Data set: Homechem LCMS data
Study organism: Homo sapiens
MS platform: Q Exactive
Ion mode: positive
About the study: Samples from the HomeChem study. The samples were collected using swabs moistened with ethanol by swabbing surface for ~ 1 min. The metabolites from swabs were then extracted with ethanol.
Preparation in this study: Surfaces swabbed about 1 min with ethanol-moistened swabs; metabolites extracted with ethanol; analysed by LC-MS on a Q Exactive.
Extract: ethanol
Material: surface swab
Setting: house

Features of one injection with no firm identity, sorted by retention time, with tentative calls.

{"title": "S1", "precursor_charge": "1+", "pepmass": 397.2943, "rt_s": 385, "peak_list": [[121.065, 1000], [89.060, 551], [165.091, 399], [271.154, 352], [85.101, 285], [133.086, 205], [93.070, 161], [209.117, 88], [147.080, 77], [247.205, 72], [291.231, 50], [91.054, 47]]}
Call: Tentatively nonoxynol 4, CCCCCCCCCc1ccc(OCCOCCOCCOCCO)cc1 or a related isomer (C23H40O5, [M+H]+).
Peaks: 85.101: C6H13+; 91.054: C7H7+; 93.070: C7H9+; 121.065: C8H9O+; 147.080: C10H11O+; 165.091: C10H13O2+; 209.117: C12H17O3+; 247.205: C17H27O+; 271.154: C14H23O5+; 291.231: C19H31O2+
Chance of each structure for C23H40O5 [M+H]+: CCCCCCC(C)(C)c1ccc(OCCOCCOCCOCCO)cc1 (0.25); nonoxynol 4, CCCCCCCCCc1ccc(OCCOCCOCCOCCO)cc1 (0.19); not listed (0.56)

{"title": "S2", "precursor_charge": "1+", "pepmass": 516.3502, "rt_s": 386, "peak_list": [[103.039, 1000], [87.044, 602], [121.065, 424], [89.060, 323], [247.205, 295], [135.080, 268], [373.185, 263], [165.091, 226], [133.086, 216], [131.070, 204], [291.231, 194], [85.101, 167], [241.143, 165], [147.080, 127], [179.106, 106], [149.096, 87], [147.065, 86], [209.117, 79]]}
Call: Tentatively CCCCCCCCCc1ccc(OCCOCCOCCOCCOCCOCC(=O)O)cc1 or a related isomer (C27H46O8, [M+NH4]+).
Peaks: 85.101: C6H13+; 87.044: C4H7O2+; 103.039: C4H7O3+; 121.065: C8H9O+; 131.070: C6H11O3+; 147.065: C6H11O4+; 147.080: C10H11O+; 149.096: C10H13O+; 165.091: C10H13O2+; 179.106: C11H15O2+; 209.117: C12H17O3+; 241.143: C13H21O4+; 247.205: C17H27O+; 291.231: C19H31O2+; 373.185: C18H29O8+
Chance of each structure for C27H46O8 [M+NH4]+: CCCCCCCCCc1ccc(OCCOCCOCCOCCOCCOCC(=O)O)cc1 (0.42); CCC(C)CCC(CC)c1ccc(OCCOCCOCCOCCOCCOCC(=O)O)cc1 (0.08); not listed (0.50)

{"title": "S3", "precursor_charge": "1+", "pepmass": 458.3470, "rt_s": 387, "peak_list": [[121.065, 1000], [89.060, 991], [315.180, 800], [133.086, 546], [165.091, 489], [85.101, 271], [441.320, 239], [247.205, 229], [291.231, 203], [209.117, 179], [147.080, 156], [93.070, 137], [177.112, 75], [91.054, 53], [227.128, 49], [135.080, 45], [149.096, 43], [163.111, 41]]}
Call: Tentatively CCCCCCCCCc1ccc(OCCOCCOCCOCCOCCO)cc1 or a related isomer (C25H44O6, [M+NH4]+). Class: Benzene and substituted derivatives.
Peaks: 85.101: C6H13+; 91.054: C7H7+; 93.070: C7H9+; 121.065: C8H9O+; 147.080: C10H11O+; 149.096: C10H13O+; 163.111: C11H15O+; 165.091: C10H13O2+; 209.117: C12H17O3+; 227.128: C12H19O4+; 247.205: C17H27O+; 315.180: C16H27O6+; 441.320: C25H45O6+
Chance of each structure for C25H44O6 [M+NH4]+: CCCCCCC(C)(C)c1ccc(OCCOCCOCCOCCOCCO)cc1 (0.28); CCCCCCCCCc1ccc(OCCOCCOCCOCCOCCO)cc1 (0.14); not listed (0.58)

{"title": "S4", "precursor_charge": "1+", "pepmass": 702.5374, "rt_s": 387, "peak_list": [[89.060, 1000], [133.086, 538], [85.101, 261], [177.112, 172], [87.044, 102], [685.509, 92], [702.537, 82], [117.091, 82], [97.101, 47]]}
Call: Ion C35H76NO12+, likely [M+NH4]+ of C35H72O12; structure open. Class: Organooxygen compounds.
Peaks: 85.101: C6H13+; 87.044: C4H7O2+; 89.060: C4H9O2+; 97.101: C7H13+; 117.091: C6H13O2+; 133.086: C6H13O3+; 177.112: C8H17O4+; 685.509: C35H73O12+; 702.537: precursor
Chance of each structure for C35H72O12 [M+NH4]+: CCCCCCCCCCCCCOCCOCCOCCOCCOCCOCCOCCOCCOCCOCCOCCO (0.47); CC(C)CCCCCCCCCCOCCOCCOCCOCCOCCOCCOCCOCCOCCOCCOCCO (0.04); not listed (0.49)

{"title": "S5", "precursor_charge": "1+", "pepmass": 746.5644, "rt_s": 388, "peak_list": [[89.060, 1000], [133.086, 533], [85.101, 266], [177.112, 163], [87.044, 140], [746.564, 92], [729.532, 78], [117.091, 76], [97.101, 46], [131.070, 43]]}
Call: Tentatively CCCCCCCCCCCCCOCCOCCOCCOCCOCCOCCOCCOCCOCCOCCOCCOCCO or a related isomer (C37H76O13, [M+NH4]+).
Peaks: 85.101: C6H13+; 87.044: C4H7O2+; 89.060: C4H9O2+; 97.101: C7H13+; 117.091: C6H13O2+; 131.070: C6H11O3+; 133.086: C6H13O3+; 177.112: C8H17O4+; 746.564: precursor
Chance of each structure for C37H76O13 [M+NH4]+: CCCCCCCCCCCCCOCCOCCOCCOCCOCCOCCOCCOCCOCCOCCOCCOCCO (0.37); CC(C)CCCCCCCCCCOCCOCCOCCOCCOCCOCCOCCOCCOCCOCCOCCOCCO (0.04); not listed (0.59)

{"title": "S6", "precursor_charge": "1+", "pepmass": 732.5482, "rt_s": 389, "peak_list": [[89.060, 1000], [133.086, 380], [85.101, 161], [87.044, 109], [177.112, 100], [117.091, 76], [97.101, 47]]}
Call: Tentatively CCCCCCCCCCCCOCCOCCOCCOCCOCCOCCOCCOCCOCCOCCOCCOCCO or a related isomer (C36H74O13, [M+NH4]+). Class: Organooxygen compounds.
Peaks: 85.101: C6H13+; 87.044: C4H7O2+; 89.060: C4H9O2+; 97.101: C7H13+; 117.091: C6H13O2+; 133.086: C6H13O3+; 177.112: C8H17O4+
Chance of each structure for C36H74O13 [M+NH4]+: CCCCCCCCCCCCOCCOCCOCCOCCOCCOCCOCCOCCOCCOCCOCCOCCO (0.55); not listed (0.45)

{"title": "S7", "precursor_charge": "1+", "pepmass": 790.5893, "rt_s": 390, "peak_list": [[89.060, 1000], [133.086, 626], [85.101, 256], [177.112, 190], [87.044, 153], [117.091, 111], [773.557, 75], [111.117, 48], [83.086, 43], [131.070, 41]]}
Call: Ion C39H84NO14+, likely [M+NH4]+ of C39H80O14; structure open.
Peaks: 83.086: C6H11+; 85.101: C6H13+; 87.044: C4H7O2+; 89.060: C4H9O2+; 111.117: C8H15+; 117.091: C6H13O2+; 131.070: C6H11O3+; 133.086: C6H13O3+; 177.112: C8H17O4+
Chance of each structure for C39H80O14 [M+NH4]+: CCCCCCCCCCCCCOCCOCCOCCOCCOCCOCCOCCOCCOCCOCCOCCOCCOCCO (0.45); CC(C)CCCCCCCCCCOCCOCCOCCOCCOCCOCCOCCOCCOCCOCCOCCOCCOCCO (0.05); not listed (0.50)

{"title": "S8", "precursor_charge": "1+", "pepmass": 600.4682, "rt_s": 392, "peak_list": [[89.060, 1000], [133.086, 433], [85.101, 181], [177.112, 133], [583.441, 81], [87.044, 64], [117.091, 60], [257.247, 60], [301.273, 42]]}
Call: Tentatively CCCCCCCCCCOCC(C)OCC(C)OCCOCCOCCOCCOCCOCCOCCO or a related isomer (C30H62O10, [M+NH4]+). Class: Organooxygen compounds.
Peaks: 85.101: C6H13+; 87.044: C4H7O2+; 89.060: C4H9O2+; 117.091: C6H13O2+; 133.086: C6H13O3+; 177.112: C8H17O4+; 257.247: C16H33O2+; 301.273: C18H37O3+; 583.441: C30H63O10+
Chance of each structure for C30H62O10 [M+NH4]+: CCCCCCCCCCOCC(C)OCC(C)OCCOCCOCCOCCOCCOCCOCCO (0.51); Polidocanol, CCCCCCCCCCCCOCCOCCOCCOCCOCCOCCOCCOCCOCCO (0.03); not listed (0.46)

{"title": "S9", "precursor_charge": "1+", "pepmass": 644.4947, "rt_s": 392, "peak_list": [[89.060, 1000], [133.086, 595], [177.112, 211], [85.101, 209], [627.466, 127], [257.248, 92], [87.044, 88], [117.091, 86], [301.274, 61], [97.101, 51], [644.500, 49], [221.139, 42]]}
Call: Tentatively CCCCCCCCCCCCOCCOCCOCCOCCOCCOCCOCCOCCOCCOCCO or a related isomer (C32H66O11, [M+NH4]+). Class: Organooxygen compounds.
Peaks: 85.101: C6H13+; 87.044: C4H7O2+; 89.060: C4H9O2+; 97.101: C7H13+; 117.091: C6H13O2+; 133.086: C6H13O3+; 177.112: C8H17O4+; 221.139: C10H21O5+; 257.248: C16H33O2+; 301.274: C18H37O3+; 627.466: C32H67O11+; 644.500: precursor
Chance of each structure for C32H66O11 [M+NH4]+: CCCCCCCCCCCCOCCOCCOCCOCCOCCOCCOCCOCCOCCOCCO (0.67); CC(C)CC(C)CC(CC(C)C)OCCOCCOCCOCCOCCOCCOCCOCCOCCOCCO (0.03); not listed (0.30)

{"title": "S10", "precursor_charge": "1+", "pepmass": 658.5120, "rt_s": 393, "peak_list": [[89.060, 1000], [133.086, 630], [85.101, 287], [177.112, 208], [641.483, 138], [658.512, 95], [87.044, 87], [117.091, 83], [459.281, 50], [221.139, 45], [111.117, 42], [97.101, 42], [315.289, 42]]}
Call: Tentatively C13-Alcohol-10-ethoxylate, CCCCCCCCCCCCCOCCOCCOCCOCCOCCOCCOCCOCCOCCOCCO or a related isomer (C33H68O11, [M+NH4]+). Class: Organooxygen compounds.
Peaks: 85.101: C6H13+; 87.044: C4H7O2+; 89.060: C4H9O2+; 97.101: C7H13+; 111.117: C8H15+; 117.091: C6H13O2+; 133.086: C6H13O3+; 177.112: C8H17O4+; 221.139: C10H21O5+; 315.289: C19H39O3+; 459.281: C20H43O11+; 641.483: C33H69O11+; 658.512: precursor
Chance of each structure for C33H68O11 [M+NH4]+: C13-Alcohol-10-ethoxylate, CCCCCCCCCCCCCOCCOCCOCCOCCOCCOCCOCCOCCOCCOCCO (0.41); CC(C)CCCCCCCCCCOCCOCCOCCOCCOCCOCCOCCOCCOCCOCCO (0.05); not listed (0.54)

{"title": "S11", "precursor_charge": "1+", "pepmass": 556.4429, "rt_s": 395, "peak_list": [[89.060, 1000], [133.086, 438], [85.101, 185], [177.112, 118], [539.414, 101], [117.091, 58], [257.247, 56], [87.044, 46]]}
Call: Tentatively Octaethylene glycol monododecyl ether, CCCCCCCCCCCCOCCOCCOCCOCCOCCOCCOCCOCCO or a related isomer (C28H58O9, [M+NH4]+). Class: Organooxygen compounds.
Peaks: 85.101: C6H13+; 87.044: C4H7O2+; 89.060: C4H9O2+; 117.091: C6H13O2+; 133.086: C6H13O3+; 177.112: C8H17O4+; 257.247: C16H33O2+; 539.414: C28H59O9+
Chance of each structure for C28H58O9 [M+NH4]+: Octaethylene glycol monododecyl ether, CCCCCCCCCCCCOCCOCCOCCOCCOCCOCCOCCOCCO (0.58); not listed (0.42)

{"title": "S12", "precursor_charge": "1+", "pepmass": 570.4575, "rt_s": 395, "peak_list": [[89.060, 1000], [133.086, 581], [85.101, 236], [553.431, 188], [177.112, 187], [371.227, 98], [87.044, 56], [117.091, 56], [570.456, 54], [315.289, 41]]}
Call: Tentatively CCCCCCCCCCCCCOCCOCCOCCOCCOCCOCCOCCOCCO or a related isomer (C29H60O9, [M+NH4]+). Class: Organooxygen compounds.
Peaks: 85.101: C6H13+; 87.044: C4H7O2+; 89.060: C4H9O2+; 117.091: C6H13O2+; 133.086: C6H13O3+; 177.112: C8H17O4+; 371.227: C16H35O9+; 553.431: C29H61O9+; 570.456: precursor
Chance of each structure for C29H60O9 [M+NH4]+: CCCCCCCCCCCCCOCCOCCOCCOCCOCCOCCOCCOCCO (0.41); CC(C)CCCCCCCCCCOCCOCCOCCOCCOCCOCCOCCOCCO (0.10); not listed (0.49)

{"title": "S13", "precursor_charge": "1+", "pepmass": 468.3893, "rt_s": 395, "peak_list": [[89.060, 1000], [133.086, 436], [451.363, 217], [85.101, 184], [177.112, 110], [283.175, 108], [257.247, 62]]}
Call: Ion C24H54NO7+, likely [M+NH4]+ of C24H50O7; structure open. Class: Organooxygen compounds.
Peaks: 85.101: C6H13+; 257.247: C16H33O2+; 283.175: C12H27O7+; 451.363: C24H51O7+
Chance of each structure for C24H50O7 [M+NH4]+: Hexaethylene glycol monododecyl ether, CCCCCCCCCCCCOCCOCCOCCOCCOCCOCCO (0.38); CCCCCCCCCCC(C)OCCOCCOCCOCCOCCOCCO (in silico) (0.05); not listed (0.57)

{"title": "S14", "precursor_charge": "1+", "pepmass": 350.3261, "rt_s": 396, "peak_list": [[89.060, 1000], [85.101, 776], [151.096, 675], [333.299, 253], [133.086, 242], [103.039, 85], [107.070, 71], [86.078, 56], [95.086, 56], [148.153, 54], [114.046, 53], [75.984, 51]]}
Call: Tentatively 2-[2-(2-tridecoxyethoxy)ethoxy]ethanol, CCCCCCCCCCCCCOCCOCCOCCO or a related isomer (C19H40O4, [M+NH4]+). Class: Organooxygen compounds.
Peaks: 85.101: C6H13+; 95.086: C7H11+; 103.039: C4H7O3+; 107.070: C4H11O3+; 151.096: C6H15O4+; 333.299: C19H41O4+
Chance of each structure for C19H40O4 [M+NH4]+: 2-[2-(2-tridecoxyethoxy)ethoxy]ethanol, CCCCCCCCCCCCCOCCOCCOCCO (0.56); not listed (0.44)

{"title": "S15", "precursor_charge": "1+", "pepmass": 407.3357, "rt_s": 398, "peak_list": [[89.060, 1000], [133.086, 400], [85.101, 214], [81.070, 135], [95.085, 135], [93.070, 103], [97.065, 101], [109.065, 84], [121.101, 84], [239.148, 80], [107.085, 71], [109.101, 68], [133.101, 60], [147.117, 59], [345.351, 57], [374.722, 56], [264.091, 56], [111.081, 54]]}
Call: Tentatively Laureth-5, CCCCCCCCCCCCOCCOCCOCCOCCOCCO or a related isomer (C22H46O6, [M+H]+). Class: Organooxygen compounds.
Peaks: 81.070: C6H9+; 85.101: C6H13+; 93.070: C7H9+; 95.085: C7H11+; 97.065: C6H9O+; 107.085: C8H11+; 109.065: C7H9O+; 109.101: C8H13+; 111.081: C7H11O+; 133.101: C10H13+; 147.117: C11H15+
Chance of each structure for C22H46O6 [M+H]+: Laureth-5, CCCCCCCCCCCCOCCOCCOCCOCCOCCO (0.15); not listed (0.85)

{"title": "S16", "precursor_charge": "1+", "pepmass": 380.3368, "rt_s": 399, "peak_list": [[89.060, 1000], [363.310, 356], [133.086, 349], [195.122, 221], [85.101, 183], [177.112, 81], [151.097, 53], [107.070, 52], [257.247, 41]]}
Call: Likely 3,6,9,12-Tetraoxatetracosan-1-ol, CCCCCCCCCCCCOCCOCCOCCOCCO or a close isomer (C20H42O5, [M+NH4]+). Class: Organooxygen compounds.
Peaks: 85.101: C6H13+; 107.070: C4H11O3+; 151.097: C6H15O4+; 195.122: C8H19O5+; 363.310: C20H43O5+
Chance of each structure for C20H42O5 [M+NH4]+: 3,6,9,12-Tetraoxatetracosan-1-ol, CCCCCCCCCCCCOCCOCCOCCOCCO (0.83); 2-[2-[2-[2-(3-methylundecoxy)ethoxy]ethoxy]ethoxy]ethanol, CCCCCCCCC(C)CCOCCOCCOCCOCCO (0.06); not listed (0.11)

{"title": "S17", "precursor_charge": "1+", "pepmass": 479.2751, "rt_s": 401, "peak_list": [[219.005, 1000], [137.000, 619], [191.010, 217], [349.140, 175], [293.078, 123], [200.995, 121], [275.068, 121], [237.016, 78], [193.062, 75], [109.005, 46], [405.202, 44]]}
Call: Tentative formulas, best first: C23H44O8P+ 0.27.

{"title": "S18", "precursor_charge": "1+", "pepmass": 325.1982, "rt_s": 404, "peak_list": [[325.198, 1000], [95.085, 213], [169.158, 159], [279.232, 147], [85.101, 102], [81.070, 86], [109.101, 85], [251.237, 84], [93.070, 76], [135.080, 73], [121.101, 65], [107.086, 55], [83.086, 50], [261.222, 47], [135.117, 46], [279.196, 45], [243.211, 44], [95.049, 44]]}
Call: Ion C16H30NaO5+, likely [M+Na]+ of C16H30O5; structure open. Another ion of the same compound would help confirm this.
Peaks: 81.070: C6H9+; 83.086: C6H11+; 85.101: C6H13+; 93.070: C7H9+; 95.049: C6H7O+; 95.085: C7H11+; 107.086: C8H11+; 109.101: C8H13+; 135.117: C10H15+; 169.158: C11H21O+; 325.198: precursor

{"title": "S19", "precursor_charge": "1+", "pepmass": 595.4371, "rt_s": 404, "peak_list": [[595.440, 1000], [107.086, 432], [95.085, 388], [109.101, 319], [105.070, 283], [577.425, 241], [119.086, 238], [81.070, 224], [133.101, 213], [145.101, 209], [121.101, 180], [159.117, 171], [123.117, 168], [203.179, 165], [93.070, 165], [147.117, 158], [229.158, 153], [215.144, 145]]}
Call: Tentative formulas, best first: C38H59O5+ 0.67. If C38H59O5+: fragment formulas: 577.425 C38H57O4+, 229.158 C16H21O+, 203.179 C15H23+, 159.117 C12H15+, 147.117 C11H15+, 145.101 C11H13+, 133.101 C10H13+, 123.117 C9H15+, 119.086 C9H11+, 109.101 C8H13+, 107.086 C8H11+, 105.070 C8H9+, 95.085 C7H11+, 93.070 C7H9+, 81.070 C6H9+.

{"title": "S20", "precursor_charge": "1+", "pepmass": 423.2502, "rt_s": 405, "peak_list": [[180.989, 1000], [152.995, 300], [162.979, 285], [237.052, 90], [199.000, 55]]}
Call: [M+H]+ of C20H39O7P; best candidate, uncertain: dibutyl 2-dibutoxyphosphorylbutanedioate, CCCCOC(=O)CC(C(=O)OCCCC)P(=O)(OCCCC)OCCCC. Class: Organic phosphonic acids and derivatives.
Peaks: 152.995: C3H6O5P+; 162.979: C4H4O5P+; 180.989: C4H6O6P+; 199.000: C4H8O7P+; 237.052: C8H14O6P+
Chance of each structure for C20H39O7P [M+H]+: dibutyl 2-dibutoxyphosphorylbutanedioate, CCCCOC(=O)CC(C(=O)OCCCC)P(=O)(OCCCC)OCCCC (0.63); not listed (0.37)

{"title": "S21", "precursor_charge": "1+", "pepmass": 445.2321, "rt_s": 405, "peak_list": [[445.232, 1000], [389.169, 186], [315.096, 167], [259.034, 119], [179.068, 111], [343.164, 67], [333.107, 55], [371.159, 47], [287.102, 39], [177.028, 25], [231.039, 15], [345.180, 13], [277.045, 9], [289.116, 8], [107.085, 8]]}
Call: [M+Na]+ of C20H39O7P; best candidate, uncertain: dibutyl 2-dibutoxyphosphorylbutanedioate, CCCCOC(=O)CC(C(=O)OCCCC)P(=O)(OCCCC)OCCCC. Class: Organic phosphonic acids and derivatives.
Peaks: 107.085: C8H11+; 177.028: C4H11NaO4P+; 179.068: C8H12NaO3+; 231.039: C7H13NaO5P+; 259.034: C8H13NaO6P+; 277.045: C8H15NaO7P+; 287.102: C11H21NaO5P+; 289.116: C11H23NaO5P+; 315.096: C12H21NaO6P+; 333.107: C12H23NaO7P+; 343.164: C15H29NaO5P+; 345.180: C15H31NaO5P+; 371.159: C16H29NaO6P+; 389.169: C16H31NaO7P+; 445.232: precursor
Chance of each structure for C20H39O7P [M+Na]+: dibutyl 2-dibutoxyphosphorylbutanedioate, CCCCOC(=O)CC(C(=O)OCCCC)P(=O)(OCCCC)OCCCC (0.54); CC(C)COC(=O)CC(C(=O)OCC(C)C)P(=O)(OCC(C)C)OCC(C)C (in silico) (0.06); not listed (0.40)

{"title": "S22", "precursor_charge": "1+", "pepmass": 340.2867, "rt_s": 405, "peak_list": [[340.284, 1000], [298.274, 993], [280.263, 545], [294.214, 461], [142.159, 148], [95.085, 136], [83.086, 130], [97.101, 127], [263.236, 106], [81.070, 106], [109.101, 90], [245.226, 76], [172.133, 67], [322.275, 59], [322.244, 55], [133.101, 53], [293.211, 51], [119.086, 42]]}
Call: Tentative composition C20H38NO3+.
Peaks: 81.070: C6H9+; 83.086: C6H11+; 95.085: C7H11+; 97.101: C7H13+; 109.101: C8H13+; 119.086: C9H11+; 133.101: C10H13+; 142.159: C9H20N+; 172.133: C9H18NO2+; 245.226: C18H29+; 263.236: C18H31O+; 280.263: C18H34NO+; 298.274: C18H36NO2+; 340.284: precursor

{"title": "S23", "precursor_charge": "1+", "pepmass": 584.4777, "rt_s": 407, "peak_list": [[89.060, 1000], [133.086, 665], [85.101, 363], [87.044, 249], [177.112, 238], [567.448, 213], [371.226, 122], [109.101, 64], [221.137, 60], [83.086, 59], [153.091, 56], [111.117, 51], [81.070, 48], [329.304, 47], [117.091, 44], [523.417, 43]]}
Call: By mass alone: 133.086 C6H13O3+, 111.117 C8H15+, 109.101 C8H13+, 89.060 C4H9O2+, 87.044 C4H7O2+, 85.101 C6H13+, 83.086 C6H11+. Commonly read as 133.086 (polyethylene glycol unit), 89.060 (polyethylene glycol unit), though other structures fit.

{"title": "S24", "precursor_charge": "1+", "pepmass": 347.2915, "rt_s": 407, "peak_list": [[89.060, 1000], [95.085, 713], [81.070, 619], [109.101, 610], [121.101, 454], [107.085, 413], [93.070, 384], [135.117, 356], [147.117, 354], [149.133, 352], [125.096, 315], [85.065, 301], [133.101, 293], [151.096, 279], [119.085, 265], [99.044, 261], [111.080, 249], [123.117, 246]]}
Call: Tentative composition C23H39O2+.
Peaks: 81.070: C6H9+; 85.065: C5H9O+; 93.070: C7H9+; 95.085: C7H11+; 99.044: C5H7O2+; 107.085: C8H11+; 109.101: C8H13+; 111.080: C7H11O+; 119.085: C9H11+; 123.117: C9H15+; 133.101: C10H13+; 135.117: C10H15+; 147.117: C11H15+; 149.133: C11H17+

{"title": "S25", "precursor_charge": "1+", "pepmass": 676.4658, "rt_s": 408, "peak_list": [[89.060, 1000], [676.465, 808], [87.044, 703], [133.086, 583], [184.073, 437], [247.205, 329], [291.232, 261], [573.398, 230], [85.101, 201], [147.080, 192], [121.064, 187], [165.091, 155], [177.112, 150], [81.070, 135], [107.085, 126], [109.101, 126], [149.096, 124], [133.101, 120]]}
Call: By mass alone: 149.096 C10H13O+, 133.101 C10H13+, 133.086 C6H13O3+, 121.064 C8H9O+, 109.101 C8H13+, 107.085 C8H11+, 89.060 C4H9O2+, 87.044 C4H7O2+, 85.101 C6H13+, 81.070 C6H9+. Commonly read as 133.086 (polyethylene glycol unit), 89.060 (polyethylene glycol unit), though other structures fit.
